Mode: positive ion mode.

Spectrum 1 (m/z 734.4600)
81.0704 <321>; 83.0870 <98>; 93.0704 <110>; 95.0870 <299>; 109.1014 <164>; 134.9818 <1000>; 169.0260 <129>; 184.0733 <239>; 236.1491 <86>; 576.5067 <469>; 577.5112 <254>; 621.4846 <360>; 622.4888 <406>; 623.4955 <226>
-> Low-mass fragments fit 109.1014 C8H13+, 93.0704 C7H9+, 81.0704 C6H9+. Formula: undetermined. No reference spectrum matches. Eluted at 5.8 min.

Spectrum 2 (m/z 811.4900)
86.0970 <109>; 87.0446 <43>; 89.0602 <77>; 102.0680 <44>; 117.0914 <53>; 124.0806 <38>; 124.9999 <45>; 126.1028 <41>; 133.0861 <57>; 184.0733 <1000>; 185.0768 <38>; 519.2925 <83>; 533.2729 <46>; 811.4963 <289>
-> Low-mass fragments fit 133.0861 C6H13O3+, 117.0914 C6H13O2+, 89.0602 C4H9O2+, 86.0970 C5H12N+. Formula: undetermined. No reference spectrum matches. Eluted at 5.9 min.

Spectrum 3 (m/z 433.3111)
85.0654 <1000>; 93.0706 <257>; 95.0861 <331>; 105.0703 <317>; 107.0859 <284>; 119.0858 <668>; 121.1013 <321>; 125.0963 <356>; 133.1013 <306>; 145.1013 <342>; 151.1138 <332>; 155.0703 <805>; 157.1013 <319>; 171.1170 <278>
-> Best ion formula, uncertain: C30H41O2+. Likely class: Prenol lipids. Estimated probability 0.81. Eluted at 5.9 min.
Ranked candidates for C30H42O3 [M+H-H2O]+: CC(C=CC=C(C)C=CC1=C(C)CC(O)CC1(C)C)=CC=CC=C(C)C=CC(=O)C(C)(C)O: 0.06; CC(C=CC=C(C)C=CC12OC1(C)CC(O)CC2(C)C)=CC=CC=C(C)C=CC=C(C)CO (in silico): 0.05; other: 0.89

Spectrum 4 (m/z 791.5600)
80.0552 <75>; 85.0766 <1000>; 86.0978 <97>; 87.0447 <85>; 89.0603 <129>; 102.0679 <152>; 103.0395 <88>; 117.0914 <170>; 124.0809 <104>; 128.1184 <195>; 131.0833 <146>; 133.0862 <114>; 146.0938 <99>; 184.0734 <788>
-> Low-mass fragments fit 133.0862 C6H13O3+, 128.1184 C6H14N3+, 117.0914 C6H13O2+, 103.0395 C4H7O3+, 89.0603 C4H9O2+, 87.0447 C4H7O2+, 85.0766 C4H9N2+. Formula: undetermined. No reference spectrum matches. Eluted at 5.9 min.

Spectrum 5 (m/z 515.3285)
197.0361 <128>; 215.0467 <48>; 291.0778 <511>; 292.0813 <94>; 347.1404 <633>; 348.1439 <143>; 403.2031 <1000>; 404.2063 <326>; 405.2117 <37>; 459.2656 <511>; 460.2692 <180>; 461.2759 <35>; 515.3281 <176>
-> Precursor loses C4H8 to 459.2656. Likely formula C31H47O4P ([M+H]+, ion C31H48O4P+). Estimated probability 0.89. Eluted at 5.9 min.
Ranked candidates for C31H47O4P [M+H]+: CC(=O)CP(=O)(Oc1ccc(C(C)(C)C)cc1C(C)(C)C)Oc1ccc(C(C)(C)C)cc1C(C)(C)C (in silico): 0.06; CC(C)(C)c1cc2c(c(C(C)(C)C)c1)OP(=O)(O)Oc1c(cc(C(C)(C)C)cc1C(C)(C)C)CCC2: 0.06; other: 0.88

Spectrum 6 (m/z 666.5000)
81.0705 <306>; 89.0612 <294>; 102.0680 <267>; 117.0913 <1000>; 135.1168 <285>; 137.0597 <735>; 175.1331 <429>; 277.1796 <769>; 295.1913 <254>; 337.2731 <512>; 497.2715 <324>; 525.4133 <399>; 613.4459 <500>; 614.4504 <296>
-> Low-mass fragments fit 135.1168 C10H15+, 117.0913 C6H13O2+, 81.0705 C6H9+. Formula: undetermined. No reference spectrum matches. Eluted at 5.9 min.

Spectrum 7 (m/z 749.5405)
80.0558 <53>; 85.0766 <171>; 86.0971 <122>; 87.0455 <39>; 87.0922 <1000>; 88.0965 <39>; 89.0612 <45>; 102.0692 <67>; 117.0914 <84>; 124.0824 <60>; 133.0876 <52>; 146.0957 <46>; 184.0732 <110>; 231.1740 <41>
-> Low-mass fragments fit 117.0914 C6H13O2+, 87.0922 C4H11N2+, 86.0971 C5H12N+, 85.0766 C4H9N2+. Formula: undetermined. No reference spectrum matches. Eluted at 6.1 min.

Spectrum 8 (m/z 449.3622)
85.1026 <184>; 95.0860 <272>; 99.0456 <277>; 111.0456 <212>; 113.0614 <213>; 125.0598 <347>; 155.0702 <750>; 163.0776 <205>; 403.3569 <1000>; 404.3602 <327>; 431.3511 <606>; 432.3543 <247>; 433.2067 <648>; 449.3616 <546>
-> Precursor loses CH2O2 to 403.3569. Low-mass fragments fit 125.0598 C7H9O2+, 95.0860 C7H11+. Formula: undetermined. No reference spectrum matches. Eluted at 6.1 min.

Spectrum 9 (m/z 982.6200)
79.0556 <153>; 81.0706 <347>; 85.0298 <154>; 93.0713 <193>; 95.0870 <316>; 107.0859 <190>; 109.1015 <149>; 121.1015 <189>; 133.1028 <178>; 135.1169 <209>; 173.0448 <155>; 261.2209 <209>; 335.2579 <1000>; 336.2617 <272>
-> Low-mass fragments fit 135.1169 C10H15+, 121.1015 C9H13+, 109.1015 C8H13+, 107.0859 C8H11+, 81.0706 C6H9+. Formula: undetermined. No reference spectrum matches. Eluted at 6.1 min.

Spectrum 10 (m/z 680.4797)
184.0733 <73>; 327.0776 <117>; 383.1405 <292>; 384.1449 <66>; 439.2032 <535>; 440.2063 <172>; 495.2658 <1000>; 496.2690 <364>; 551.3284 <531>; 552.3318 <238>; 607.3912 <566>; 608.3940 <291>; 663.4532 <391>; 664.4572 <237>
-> Precursor loses NH3 to 663.4532. Likely Tris(2,4-di-tert-butylphenyl)phosphate, CC(C)(C)c1ccc(OP(=O)(Oc2ccc(C(C)(C)C)cc2C(C)(C)C)Oc2ccc(C(C)(C)C)cc2C(C)(C)C)c(C(C)(C)C)c1 (C42H63O4P, [M+NH4]+). Likely class: Organic phosphoric acids and derivatives. Estimated probability 0.85. Eluted at 6.1 min.
Ranked candidates for C42H63O4P [M+NH4]+: Tris(2,4-di-tert-butylphenyl)phosphate, CC(C)(C)c1ccc(OP(=O)(Oc2ccc(C(C)(C)C)cc2C(C)(C)C)Oc2ccc(C(C)(C)C)cc2C(C)(C)C)c(C(C)(C)C)c1: 0.85; other: 0.15

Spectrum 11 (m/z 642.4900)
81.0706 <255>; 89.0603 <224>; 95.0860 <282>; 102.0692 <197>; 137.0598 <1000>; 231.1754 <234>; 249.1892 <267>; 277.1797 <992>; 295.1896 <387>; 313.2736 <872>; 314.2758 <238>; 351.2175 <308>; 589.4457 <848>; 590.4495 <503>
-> Low-mass fragments fit 95.0860 C7H11+, 89.0603 C4H9O2+, 81.0706 C6H9+. Formula: undetermined. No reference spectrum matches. Eluted at 6.1 min.

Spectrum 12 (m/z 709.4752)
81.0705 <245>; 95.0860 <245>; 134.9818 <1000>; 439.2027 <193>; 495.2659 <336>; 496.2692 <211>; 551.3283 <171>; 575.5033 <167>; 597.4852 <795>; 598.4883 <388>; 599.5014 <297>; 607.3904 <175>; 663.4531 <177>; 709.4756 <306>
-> Peaks explained: 599.5014 C37H68NaO4+, 134.9818 CH5NaO4P+, 95.0860 C7H11+, 81.0705 C6H9+. [M+Na]+ of C38H71O8P; probably CCCCCC=CCC=CCCCCCCCC(=O)OC(COC(=O)CCCCCCCCCCCCCCC)COP(=O)(O)OC or a near isomer. Likely class: Glycerophospholipids. Estimated probability 0.87. Eluted at 6.1 min.
Ranked candidates for C38H71O8P [M+Na]+: CCCCCC=CCC=CCCCCCCCC(=O)OC(COC(=O)CCCCCCCCCCCCCCC)COP(=O)(O)OC: 0.08; CCCCCC=CCC=CCCCCCCCCCC(=O)OC(COC(=O)CCCCCCCCCCCCC)COP(=O)(O)OC: 0.04; CCCCCCC=CCC=CCCCCCCCC(=O)OC(COC(=O)CCCCCCCCCCCCCC)COP(=O)(O)OC: 0.04; other: 0.84

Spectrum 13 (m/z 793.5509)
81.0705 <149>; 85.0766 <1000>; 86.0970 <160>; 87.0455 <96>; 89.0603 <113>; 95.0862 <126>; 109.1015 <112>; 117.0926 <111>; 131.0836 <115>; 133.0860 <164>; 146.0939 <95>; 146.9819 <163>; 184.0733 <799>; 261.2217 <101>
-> Low-mass fragments fit 133.0860 C6H13O3+, 109.1015 C8H13+, 95.0862 C7H11+, 89.0603 C4H9O2+, 86.0970 C5H12N+, 85.0766 C4H9N2+, 81.0705 C6H9+. Formula: undetermined. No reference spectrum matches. Eluted at 6.1 min.

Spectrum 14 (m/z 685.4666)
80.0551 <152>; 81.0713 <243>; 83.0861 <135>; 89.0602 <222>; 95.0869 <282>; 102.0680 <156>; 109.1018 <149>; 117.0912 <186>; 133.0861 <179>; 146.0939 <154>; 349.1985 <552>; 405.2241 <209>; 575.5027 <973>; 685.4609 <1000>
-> Low-mass fragments fit 133.0861 C6H13O3+, 117.0912 C6H13O2+, 109.1018 C8H13+, 89.0602 C4H9O2+, 83.0861 C6H11+. Formula: undetermined. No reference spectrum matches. Eluted at 6.1 min.

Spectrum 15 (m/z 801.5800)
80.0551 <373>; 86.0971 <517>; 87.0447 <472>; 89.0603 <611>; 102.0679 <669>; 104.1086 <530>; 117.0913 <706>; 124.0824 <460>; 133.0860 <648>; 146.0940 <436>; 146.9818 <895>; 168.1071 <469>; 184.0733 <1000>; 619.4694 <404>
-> Low-mass fragments fit 133.0860 C6H13O3+, 117.0913 C6H13O2+, 89.0603 C4H9O2+, 87.0447 C4H7O2+, 86.0971 C5H12N+. Formula: undetermined. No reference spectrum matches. Eluted at 6.1 min.

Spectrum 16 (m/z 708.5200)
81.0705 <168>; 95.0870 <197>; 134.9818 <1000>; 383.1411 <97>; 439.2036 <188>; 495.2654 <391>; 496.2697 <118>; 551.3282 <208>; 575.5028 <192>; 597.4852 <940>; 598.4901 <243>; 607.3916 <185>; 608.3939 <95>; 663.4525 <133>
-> Fragment formulas: 608.3939 C37H54NO6+, 81.0705 C6H9+. Best ion formula, uncertain: C44H70NO6+. Eluted at 6.2 min.

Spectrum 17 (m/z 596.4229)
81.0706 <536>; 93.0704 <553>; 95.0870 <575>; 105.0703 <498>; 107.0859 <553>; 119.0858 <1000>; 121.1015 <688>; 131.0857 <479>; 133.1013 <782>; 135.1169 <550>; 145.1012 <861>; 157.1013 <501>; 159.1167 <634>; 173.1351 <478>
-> Low-mass fragments fit 159.1167 C12H15+, 145.1012 C11H13+, 135.1169 C10H15+, 133.1013 C10H13+, 121.1015 C9H13+, 119.0858 C9H11+, 107.0859 C8H11+, 93.0704 C7H9+. Formula: undetermined. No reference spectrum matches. Eluted at 6.2 min.

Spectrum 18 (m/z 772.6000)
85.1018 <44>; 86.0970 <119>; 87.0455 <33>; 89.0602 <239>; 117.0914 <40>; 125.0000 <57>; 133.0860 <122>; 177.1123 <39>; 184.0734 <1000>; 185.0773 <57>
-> Low-mass fragments fit 133.0860 C6H13O3+, 89.0602 C4H9O2+, 86.0970 C5H12N+. Formula: undetermined. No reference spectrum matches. Eluted at 6.3 min.

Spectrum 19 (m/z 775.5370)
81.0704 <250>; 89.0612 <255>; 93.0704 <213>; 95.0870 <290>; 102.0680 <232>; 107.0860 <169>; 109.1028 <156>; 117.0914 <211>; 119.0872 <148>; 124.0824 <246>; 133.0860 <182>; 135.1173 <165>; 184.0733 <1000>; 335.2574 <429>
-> Low-mass fragments fit 135.1173 C10H15+, 133.0860 C6H13O3+, 117.0914 C6H13O2+, 107.0860 C8H11+, 93.0704 C7H9+, 81.0704 C6H9+. Formula: undetermined. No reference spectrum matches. Eluted at 6.3 min.

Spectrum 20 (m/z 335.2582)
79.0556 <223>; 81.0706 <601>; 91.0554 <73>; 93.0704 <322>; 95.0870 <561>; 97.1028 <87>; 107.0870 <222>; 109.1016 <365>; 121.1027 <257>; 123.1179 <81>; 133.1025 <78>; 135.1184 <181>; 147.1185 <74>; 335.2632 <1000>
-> Low-mass fragments fit 109.1016 C8H13+, 93.0704 C7H9+, 81.0706 C6H9+. Formula: undetermined. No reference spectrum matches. Eluted at 6.3 min.

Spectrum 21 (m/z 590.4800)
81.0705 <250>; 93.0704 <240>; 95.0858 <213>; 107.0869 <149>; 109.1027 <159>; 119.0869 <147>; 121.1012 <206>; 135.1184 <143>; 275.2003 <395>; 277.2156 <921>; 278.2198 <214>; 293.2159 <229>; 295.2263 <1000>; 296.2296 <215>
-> Low-mass fragments fit 121.1012 C9H13+, 95.0858 C7H11+, 93.0704 C7H9+, 81.0705 C6H9+. Formula: undetermined. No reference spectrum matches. Eluted at 6.3 min.

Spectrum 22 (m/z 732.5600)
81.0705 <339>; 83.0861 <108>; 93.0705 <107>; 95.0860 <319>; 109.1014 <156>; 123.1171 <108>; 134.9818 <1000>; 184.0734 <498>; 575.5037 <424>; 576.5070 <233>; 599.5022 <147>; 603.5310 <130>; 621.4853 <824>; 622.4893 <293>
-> Low-mass fragments fit 123.1171 C9H15+, 109.1014 C8H13+, 95.0860 C7H11+, 93.0705 C7H9+, 83.0861 C6H11+, 81.0705 C6H9+. Formula: undetermined. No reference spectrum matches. Eluted at 6.3 min.

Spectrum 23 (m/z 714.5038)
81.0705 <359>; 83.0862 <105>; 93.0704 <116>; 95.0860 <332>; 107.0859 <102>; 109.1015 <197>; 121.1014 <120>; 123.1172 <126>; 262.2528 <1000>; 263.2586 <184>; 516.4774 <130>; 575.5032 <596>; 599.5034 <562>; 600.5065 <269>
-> Best ion formula, uncertain: C39H73NO8P+. This scan alone may not settle the call. Estimated probability 0.62. Eluted at 6.3 min.

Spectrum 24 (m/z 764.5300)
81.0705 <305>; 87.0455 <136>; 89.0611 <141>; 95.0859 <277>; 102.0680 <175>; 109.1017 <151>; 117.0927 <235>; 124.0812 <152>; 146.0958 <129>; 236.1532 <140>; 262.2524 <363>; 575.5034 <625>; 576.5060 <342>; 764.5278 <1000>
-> Low-mass fragments fit 109.1017 C8H13+, 95.0859 C7H11+, 81.0705 C6H9+. Formula: undetermined. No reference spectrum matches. Eluted at 6.4 min.

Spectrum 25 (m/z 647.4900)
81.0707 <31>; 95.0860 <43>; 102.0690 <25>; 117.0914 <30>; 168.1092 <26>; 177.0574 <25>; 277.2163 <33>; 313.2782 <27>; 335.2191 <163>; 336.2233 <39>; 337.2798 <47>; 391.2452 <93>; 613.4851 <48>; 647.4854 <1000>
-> Low-mass fragments fit 117.0914 C6H13O2+, 95.0860 C7H11+, 81.0707 C6H9+. Formula: undetermined. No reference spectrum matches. Eluted at 6.4 min.

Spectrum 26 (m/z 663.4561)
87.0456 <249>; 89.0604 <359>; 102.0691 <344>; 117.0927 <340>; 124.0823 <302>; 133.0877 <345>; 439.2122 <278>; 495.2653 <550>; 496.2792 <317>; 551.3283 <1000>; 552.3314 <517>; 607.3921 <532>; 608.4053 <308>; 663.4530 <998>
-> Best ion formula, uncertain: C42H64O4P+. Eluted at 6.4 min.

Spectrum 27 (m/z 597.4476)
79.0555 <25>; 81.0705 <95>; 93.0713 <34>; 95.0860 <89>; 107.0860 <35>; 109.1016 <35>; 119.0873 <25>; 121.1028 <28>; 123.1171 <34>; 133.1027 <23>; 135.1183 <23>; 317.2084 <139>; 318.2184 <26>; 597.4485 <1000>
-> Fragment formulas: 317.2084 C18H30NaO3+, 123.1171 C9H15+, 109.1016 C8H13+, 107.0860 C8H11+, 95.0860 C7H11+, 81.0705 C6H9+. Best ion formula, uncertain: C36H62NaO5+. Estimated probability 0.56. Eluted at 6.5 min.
Ranked candidates for C36H62O5 [M+Na]+: CCCCCC=CCC=CCCCCCCCC(=O)OOOC(=O)CCCCCCCC=CCC=CCCCCC: 0.27; other: 0.73

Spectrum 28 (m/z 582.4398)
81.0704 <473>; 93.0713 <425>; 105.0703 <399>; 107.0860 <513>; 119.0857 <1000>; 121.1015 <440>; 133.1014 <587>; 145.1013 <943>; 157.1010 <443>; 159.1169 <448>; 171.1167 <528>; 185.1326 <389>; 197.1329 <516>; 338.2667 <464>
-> Low-mass fragments fit 171.1167 C13H15+, 159.1169 C12H15+, 157.1010 C12H13+, 145.1013 C11H13+, 133.1014 C10H13+, 119.0857 C9H11+, 107.0860 C8H11+, 81.0704 C6H9+. Formula: undetermined. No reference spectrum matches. Eluted at 6.5 min.

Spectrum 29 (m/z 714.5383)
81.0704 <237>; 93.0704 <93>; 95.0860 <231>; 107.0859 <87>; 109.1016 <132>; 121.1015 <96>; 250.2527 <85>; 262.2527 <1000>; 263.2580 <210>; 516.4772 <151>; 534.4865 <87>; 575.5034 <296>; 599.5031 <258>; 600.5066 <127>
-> Low-mass fragments fit 121.1015 C9H13+, 109.1016 C8H13+, 107.0859 C8H11+, 95.0860 C7H11+, 93.0704 C7H9+, 81.0704 C6H9+. Formula: undetermined. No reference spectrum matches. Eluted at 6.5 min.

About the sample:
Organism: Zea mays
Instrument: Q-Exactive
Run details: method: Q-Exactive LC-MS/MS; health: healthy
Dataset: 3D-Maize I
Tags: Maize, Metabolomics, LC-MS/MS
